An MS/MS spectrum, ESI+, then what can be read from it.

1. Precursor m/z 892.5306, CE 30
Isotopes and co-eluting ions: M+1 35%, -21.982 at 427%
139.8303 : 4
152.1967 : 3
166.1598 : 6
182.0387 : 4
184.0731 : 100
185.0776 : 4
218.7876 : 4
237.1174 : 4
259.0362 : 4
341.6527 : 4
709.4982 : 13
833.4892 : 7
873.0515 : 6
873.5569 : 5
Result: Best ion formula, uncertain: C46H80NNaO12P+. This ion alone may not settle the call. Confidence 0.81. RT 4.8 min.

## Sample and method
Species: Caenorhabditis elegans
Mass spectrometer: Thermo Orbitrap ID-X Tribrid
Method: positive mode lipidomics, C18
Material: whole worms (day 1 adults)
Genotype: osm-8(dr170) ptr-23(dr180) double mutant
Time: day 1 adult
Medium: NGM plates with OP50, 51 mM NaCl
Run details: sample source: C.Elegans tissue
Project: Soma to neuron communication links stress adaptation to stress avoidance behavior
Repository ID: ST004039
